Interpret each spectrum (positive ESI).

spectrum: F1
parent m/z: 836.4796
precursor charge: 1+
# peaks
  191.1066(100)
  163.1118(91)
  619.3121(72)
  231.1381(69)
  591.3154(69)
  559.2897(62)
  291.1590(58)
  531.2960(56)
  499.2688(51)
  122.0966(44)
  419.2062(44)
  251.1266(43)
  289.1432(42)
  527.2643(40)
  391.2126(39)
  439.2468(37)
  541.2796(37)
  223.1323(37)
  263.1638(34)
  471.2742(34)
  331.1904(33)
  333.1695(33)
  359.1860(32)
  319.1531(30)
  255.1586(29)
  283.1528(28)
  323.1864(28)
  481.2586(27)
Low-mass fragments fit 163.1118 C11H15O+, 122.0966 C8H12N+. tR 6.3 min.

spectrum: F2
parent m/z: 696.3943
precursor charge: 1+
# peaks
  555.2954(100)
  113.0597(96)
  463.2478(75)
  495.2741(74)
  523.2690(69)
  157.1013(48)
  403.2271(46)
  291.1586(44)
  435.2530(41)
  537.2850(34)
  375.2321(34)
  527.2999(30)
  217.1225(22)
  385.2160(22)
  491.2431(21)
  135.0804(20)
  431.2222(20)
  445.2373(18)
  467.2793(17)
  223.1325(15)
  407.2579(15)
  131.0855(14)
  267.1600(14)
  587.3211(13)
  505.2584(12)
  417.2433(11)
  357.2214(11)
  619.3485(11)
Low-mass fragments fit 157.1013 C12H13+, 135.0804 C9H11O+, 131.0855 C10H11+, 113.0597 C6H9O2+. tR 5.9 min.

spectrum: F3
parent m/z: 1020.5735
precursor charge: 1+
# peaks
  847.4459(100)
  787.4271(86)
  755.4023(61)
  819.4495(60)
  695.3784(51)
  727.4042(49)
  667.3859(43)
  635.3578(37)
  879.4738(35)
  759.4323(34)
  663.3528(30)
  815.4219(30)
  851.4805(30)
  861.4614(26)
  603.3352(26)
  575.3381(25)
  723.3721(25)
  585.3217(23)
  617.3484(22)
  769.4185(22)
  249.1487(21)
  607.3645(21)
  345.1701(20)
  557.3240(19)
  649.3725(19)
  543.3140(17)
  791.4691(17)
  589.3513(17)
Unassigned. tR 6.1 min.

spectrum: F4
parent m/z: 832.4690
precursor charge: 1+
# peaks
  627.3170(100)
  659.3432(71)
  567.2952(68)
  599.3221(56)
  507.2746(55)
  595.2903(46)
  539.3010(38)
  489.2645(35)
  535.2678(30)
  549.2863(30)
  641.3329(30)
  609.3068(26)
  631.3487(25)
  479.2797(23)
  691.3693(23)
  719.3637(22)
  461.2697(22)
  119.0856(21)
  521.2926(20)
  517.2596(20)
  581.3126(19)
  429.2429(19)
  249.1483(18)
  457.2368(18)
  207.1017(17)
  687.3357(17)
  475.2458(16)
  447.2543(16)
Low-mass fragments fit 119.0856 C9H11+. tR 6.2 min.

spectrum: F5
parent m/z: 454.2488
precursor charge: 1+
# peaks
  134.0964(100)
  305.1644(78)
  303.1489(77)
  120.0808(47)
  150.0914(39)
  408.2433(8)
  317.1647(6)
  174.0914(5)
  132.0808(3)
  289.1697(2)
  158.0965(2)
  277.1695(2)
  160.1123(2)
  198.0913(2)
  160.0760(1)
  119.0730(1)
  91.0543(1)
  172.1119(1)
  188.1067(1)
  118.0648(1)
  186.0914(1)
Best ion formula, uncertain: C29H32N3O2+. tR 6.0 min.
Peaks:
- 120.0808 C8H10N+
- 134.0964 C9H12N+
- 150.0914 C9H12NO+
- 174.0914 C11H12NO+
- 303.1489 C20H19N2O+
- 305.1644 C20H21N2O+
- 317.1647 C21H21N2O+
- 408.2433 C28H30N3+ (CH2O2 lost)

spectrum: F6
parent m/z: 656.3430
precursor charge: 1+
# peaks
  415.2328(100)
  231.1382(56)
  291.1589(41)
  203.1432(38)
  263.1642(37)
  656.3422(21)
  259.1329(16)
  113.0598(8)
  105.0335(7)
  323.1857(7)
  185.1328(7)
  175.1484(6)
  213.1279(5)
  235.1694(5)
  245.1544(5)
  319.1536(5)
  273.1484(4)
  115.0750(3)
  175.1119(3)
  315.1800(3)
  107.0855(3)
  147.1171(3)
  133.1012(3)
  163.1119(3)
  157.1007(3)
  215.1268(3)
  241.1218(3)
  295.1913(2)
Ranked ion formulas (unconfirmed): C36H50NO10+ (score 0.59, explains 100%). Under C36H50NO10+: main product ions: 415.2328 C21H35O8+, 323.1857 C18H27O5+, 319.1536 C18H23O5+, 291.1589 C17H23O4+, 263.1642 C16H23O3+, 259.1329 C16H19O3+, 245.1544 C16H21O2+, 235.1694 C15H23O2+, 231.1382 C15H19O2+, 213.1279 C15H17O+, 203.1432 C14H19O+, 185.1328 C14H17+, 175.1484 C13H19+, 113.0598 C6H9O2+, 105.0335 C7H5O+. tR 6.0 min.

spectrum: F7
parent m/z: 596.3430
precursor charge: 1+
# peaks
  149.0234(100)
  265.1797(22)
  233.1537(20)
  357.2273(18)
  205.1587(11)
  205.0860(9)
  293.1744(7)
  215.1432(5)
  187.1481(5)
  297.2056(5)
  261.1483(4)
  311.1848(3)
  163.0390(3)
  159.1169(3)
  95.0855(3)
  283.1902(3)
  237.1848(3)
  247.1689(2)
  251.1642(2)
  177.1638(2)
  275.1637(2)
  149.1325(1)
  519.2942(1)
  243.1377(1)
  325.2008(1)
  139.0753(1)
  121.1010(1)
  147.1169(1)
Best ion formula, uncertain: C31H50NO10+. Class: Carboxylic acids and derivatives. tR 6.1 min.
Peaks:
- 149.0234 C8H5O3+
- 187.1481 C14H19+
- 205.0860 C12H13O3+
- 205.1587 C14H21O+
- 215.1432 C15H19O+
- 233.1537 C15H21O2+
- 265.1797 C16H25O3+
- 293.1744 C17H25O4+
- 297.2056 C17H29O4+
- 357.2273 C19H33O6+

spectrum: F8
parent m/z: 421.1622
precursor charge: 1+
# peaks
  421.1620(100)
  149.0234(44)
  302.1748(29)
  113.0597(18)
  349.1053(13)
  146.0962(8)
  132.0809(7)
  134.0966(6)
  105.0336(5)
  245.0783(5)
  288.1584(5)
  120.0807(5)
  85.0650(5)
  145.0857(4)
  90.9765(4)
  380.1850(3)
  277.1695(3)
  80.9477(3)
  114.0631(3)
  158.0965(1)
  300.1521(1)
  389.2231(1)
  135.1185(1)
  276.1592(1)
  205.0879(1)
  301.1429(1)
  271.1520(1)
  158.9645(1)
Low-mass fragments fit 146.0962 C10H12N+, 145.0857 C7H13O3+, 134.0966 C9H12N+, 132.0809 C9H10N+, 120.0807 C8H10N+, 113.0597 C6H9O2+, 85.0650 C5H9O+. tR 6.2 min.

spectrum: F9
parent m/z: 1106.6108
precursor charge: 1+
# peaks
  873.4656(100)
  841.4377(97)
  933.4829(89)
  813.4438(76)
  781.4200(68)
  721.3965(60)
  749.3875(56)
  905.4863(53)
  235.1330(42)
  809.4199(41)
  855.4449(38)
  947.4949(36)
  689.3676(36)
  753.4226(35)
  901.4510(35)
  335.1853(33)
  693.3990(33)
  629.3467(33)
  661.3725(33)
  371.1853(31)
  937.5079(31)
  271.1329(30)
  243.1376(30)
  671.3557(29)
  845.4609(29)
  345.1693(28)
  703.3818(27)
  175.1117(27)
No annotation. tR 6.1 min.

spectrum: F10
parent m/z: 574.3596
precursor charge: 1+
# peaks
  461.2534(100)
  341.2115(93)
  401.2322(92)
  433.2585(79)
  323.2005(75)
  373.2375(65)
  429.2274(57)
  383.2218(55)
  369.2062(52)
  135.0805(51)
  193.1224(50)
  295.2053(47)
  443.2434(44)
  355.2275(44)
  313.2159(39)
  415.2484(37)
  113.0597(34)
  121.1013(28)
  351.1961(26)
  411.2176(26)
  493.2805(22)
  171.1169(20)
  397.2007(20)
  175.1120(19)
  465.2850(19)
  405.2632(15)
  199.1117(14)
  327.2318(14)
Best ion formula, uncertain: C30H48N5O6+. The call may need more than this one scan. tR 5.9 min.
Peaks:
- 113.0597 C6H9O2+
- 121.1013 C9H13+
- 135.0805 C9H11O+
- 171.1169 C13H15+
- 175.1120 C12H15O+
- 193.1224 C12H17O2+
- 199.1117 C14H15O+
- 295.2053 C21H27O+
- 313.2159 C21H29O2+
- 323.2005 C22H27O2+
- 327.2318 C22H31O2+
- 341.2115 C22H29O3+
- 351.1961 C23H27O3+
- 355.2275 C23H31O3+
- 369.2062 C23H29O4+
- 373.2375 C23H33O4+
- 383.2218 C24H31O4+
- 397.2007 C24H29O5+
- 401.2322 C24H33O5+
- 405.2632 C24H37O5+
- 411.2176 C25H31O5+
- 415.2484 C25H35O5+
- 429.2274 C25H33O6+
- 433.2585 C25H37O6+
- 461.2534 C27H33N4O3+
- 465.2850 C27H37N4O3+
- 493.2805 C28H37N4O4+ (C2H11NO2 lost)

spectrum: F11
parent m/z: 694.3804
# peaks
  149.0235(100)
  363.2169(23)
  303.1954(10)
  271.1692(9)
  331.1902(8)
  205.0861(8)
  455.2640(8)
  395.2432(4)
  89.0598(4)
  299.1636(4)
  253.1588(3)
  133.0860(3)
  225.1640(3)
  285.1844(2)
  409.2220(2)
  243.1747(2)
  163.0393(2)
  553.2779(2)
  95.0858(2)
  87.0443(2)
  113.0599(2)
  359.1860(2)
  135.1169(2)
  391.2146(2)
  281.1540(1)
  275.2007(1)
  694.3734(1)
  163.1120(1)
Ranked ion formulas (unconfirmed): C36H56NO12+ (score 0.62, explains 97%). If right, neutral C36H52O12, [M+NH4]+. Under C36H56NO12+: assigned ions: 455.2640 C24H39O8+, 395.2432 C22H35O6+, 363.2169 C21H31O5+, 331.1902 C20H27O4+, 303.1954 C19H27O3+, 271.1692 C18H23O2+, 205.0861 C12H13O3+, 149.0235 C8H5O3+, 89.0598 C4H9O2+. tR 6.3 min.

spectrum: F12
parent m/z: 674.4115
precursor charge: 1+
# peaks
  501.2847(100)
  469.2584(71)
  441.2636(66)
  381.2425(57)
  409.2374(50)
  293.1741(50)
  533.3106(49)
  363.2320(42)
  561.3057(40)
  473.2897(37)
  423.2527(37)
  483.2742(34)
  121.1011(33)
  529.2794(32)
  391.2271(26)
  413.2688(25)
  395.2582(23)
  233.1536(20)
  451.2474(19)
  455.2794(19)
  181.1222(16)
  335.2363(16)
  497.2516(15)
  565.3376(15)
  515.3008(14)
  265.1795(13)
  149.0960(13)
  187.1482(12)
Low-mass fragments fit 149.0960 C10H13O+, 121.1011 C9H13+. tR 6.1 min.

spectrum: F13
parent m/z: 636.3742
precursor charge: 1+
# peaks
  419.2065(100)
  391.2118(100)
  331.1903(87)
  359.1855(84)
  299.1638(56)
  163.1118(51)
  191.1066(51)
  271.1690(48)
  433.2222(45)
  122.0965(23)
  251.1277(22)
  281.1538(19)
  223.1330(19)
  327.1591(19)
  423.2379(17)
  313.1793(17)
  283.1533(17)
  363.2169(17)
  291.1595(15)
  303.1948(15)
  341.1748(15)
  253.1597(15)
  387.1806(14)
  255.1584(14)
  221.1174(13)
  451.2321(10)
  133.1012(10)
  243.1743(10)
Best ion formula, uncertain: C34H54NO10+. tR 6.0 min.
Peaks:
- 133.1012 C10H13+
- 163.1118 C11H15O+
- 191.1066 C12H15O2+
- 221.1174 C13H17O3+
- 223.1330 C13H19O3+
- 243.1743 C17H23O+
- 251.1277 C14H19O4+
- 253.1597 C18H21O+
- 255.1584 C14H23O4+
- 271.1690 C18H23O2+
- 281.1538 C19H21O2+
- 283.1533 C15H23O5+
- 291.1595 C17H23O4+
- 299.1638 C19H23O3+
- 303.1948 C19H27O3+
- 313.1793 C20H25O3+
- 327.1591 C20H23O4+
- 331.1903 C20H27O4+
- 341.1748 C21H25O4+
- 359.1855 C21H27O5+
- 363.2169 C21H31O5+
- 387.1806 C22H27O6+
- 391.2118 C22H31O6+
- 419.2065 C23H31O7+
- 423.2379 C23H35O7+
- 433.2222 C24H33O7+
- 451.2321 C24H35O8+

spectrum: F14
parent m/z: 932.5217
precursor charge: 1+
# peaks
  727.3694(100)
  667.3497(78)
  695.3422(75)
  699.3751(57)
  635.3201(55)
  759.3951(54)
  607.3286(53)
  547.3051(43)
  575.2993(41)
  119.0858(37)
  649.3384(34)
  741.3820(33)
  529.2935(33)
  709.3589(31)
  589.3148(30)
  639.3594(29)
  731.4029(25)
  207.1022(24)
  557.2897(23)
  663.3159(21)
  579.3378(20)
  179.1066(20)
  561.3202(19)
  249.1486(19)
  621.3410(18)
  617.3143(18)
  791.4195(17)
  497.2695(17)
Low-mass fragments fit 119.0858 C9H11+. tR 6.3 min.

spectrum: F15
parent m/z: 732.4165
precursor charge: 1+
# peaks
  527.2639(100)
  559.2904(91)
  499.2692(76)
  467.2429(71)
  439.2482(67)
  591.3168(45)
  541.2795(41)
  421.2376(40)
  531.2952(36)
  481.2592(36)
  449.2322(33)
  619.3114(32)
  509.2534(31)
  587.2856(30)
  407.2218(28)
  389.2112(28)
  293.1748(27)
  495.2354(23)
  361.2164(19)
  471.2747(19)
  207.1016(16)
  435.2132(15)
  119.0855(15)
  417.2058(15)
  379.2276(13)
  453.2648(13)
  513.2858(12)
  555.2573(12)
Low-mass fragments fit 119.0855 C9H11+. tR 6.0 min.

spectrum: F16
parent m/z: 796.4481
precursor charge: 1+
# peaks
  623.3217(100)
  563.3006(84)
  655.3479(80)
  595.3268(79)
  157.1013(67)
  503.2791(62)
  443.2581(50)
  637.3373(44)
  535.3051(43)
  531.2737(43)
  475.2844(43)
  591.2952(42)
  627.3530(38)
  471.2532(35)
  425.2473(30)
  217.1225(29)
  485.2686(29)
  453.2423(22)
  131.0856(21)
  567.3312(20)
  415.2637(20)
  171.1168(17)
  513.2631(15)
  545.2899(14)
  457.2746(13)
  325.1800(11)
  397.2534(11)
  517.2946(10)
Low-mass fragments fit 171.1168 C13H15+, 157.1013 C12H13+, 131.0856 C10H11+. tR 6.1 min.

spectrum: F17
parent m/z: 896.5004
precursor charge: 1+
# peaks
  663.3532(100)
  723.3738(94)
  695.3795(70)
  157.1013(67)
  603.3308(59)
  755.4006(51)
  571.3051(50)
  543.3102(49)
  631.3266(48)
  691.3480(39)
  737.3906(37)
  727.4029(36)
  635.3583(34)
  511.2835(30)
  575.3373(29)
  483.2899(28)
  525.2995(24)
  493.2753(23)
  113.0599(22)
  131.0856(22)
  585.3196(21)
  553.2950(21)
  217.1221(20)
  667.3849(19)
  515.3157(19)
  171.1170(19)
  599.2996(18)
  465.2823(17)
Low-mass fragments fit 171.1170 C13H15+, 157.1013 C12H13+, 131.0856 C10H11+, 113.0599 C6H9O2+. tR 6.2 min.

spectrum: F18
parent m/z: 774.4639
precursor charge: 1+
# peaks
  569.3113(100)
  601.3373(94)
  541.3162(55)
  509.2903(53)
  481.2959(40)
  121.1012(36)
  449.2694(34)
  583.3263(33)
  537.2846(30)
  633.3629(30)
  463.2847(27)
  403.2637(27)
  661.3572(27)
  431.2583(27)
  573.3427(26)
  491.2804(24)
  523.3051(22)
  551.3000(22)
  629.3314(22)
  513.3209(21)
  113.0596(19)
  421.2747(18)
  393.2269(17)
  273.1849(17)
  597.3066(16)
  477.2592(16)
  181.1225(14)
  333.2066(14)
Low-mass fragments fit 121.1012 C9H13+, 113.0596 C6H9O2+. tR 6.2 min.

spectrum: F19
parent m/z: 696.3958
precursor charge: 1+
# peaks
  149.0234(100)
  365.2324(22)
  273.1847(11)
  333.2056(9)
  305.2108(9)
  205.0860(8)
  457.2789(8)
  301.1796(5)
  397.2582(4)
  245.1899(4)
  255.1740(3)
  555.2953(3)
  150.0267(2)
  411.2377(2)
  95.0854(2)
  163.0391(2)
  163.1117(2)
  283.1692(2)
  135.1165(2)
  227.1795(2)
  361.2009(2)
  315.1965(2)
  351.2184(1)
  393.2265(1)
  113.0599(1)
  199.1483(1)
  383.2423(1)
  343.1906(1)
Ranked ion formulas (unconfirmed): C36H58NO12+ (score 0.73, explains 94%). If right, neutral C36H54O12, [M+NH4]+. Under C36H58NO12+: peaks explained: 457.2789 C24H41O8+, 397.2582 C22H37O6+, 365.2324 C21H33O5+, 333.2056 C20H29O4+, 305.2108 C19H29O3+, 301.1796 C19H25O3+, 273.1847 C18H25O2+, 205.0860 C12H13O3+, 149.0234 C8H5O3+. tR 6.3 min.

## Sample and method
Source: Homo sapiens
Acquired on: Q Exactive
Method: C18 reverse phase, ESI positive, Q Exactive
Extract: methanol-water (1:1)
Clinical group: no disease reported
Material: tooth powder
Title: phase2 1000 teeth
MassIVE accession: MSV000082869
